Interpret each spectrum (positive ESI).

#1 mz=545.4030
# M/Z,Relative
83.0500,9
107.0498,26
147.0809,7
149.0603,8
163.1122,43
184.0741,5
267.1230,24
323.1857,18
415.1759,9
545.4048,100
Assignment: Ion formula probably C28H58NaO8+. Another ion of the same compound would help confirm this. (p = 0.66). Retention time: 195 s.
Peak assignments: 83.0500 C5H7O+; 107.0498 C7H7O+; 147.0809 C10H11O+; 149.0603 C9H9O2+; 163.1122 C11H15O+; 184.0741 C9H12O4+•; 545.4048 precursor

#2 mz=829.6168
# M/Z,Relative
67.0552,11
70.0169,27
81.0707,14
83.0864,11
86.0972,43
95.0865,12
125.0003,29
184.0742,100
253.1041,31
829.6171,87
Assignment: Small ions: 95.0865 C7H11+, 86.0972 C5H12N+, 83.0864 C6H11+, 81.0707 C6H9+, 67.0552 C5H7+. Retention time: 293 s.

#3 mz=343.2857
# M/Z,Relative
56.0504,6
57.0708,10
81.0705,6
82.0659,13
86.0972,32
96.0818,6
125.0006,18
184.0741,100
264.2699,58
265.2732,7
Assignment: Small ions: 96.0818 C6H10N+, 86.0972 C5H12N+, 82.0659 C5H8N+, 81.0705 C6H9+, 57.0708 C4H9+, 56.0504 C3H6N+. Retention time: 293 s.

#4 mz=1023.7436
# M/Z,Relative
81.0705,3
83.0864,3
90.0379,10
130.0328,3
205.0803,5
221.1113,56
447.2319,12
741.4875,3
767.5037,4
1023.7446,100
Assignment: Small ions: 83.0864 C6H11+, 81.0705 C6H9+. Retention time: 315 s.

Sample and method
Species: Mus musculus
Mass spectrometer: Q Exactive Plus
Preparation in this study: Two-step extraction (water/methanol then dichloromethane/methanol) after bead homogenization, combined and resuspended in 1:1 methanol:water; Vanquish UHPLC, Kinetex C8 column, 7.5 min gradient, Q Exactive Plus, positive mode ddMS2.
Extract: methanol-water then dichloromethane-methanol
Treatment: influenza A virus infection
Health: influenza
Method: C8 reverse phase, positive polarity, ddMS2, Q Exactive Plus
Latitude and longitude as deposited: 35.19 N, 97.44 W
Material: lung tissue
Study: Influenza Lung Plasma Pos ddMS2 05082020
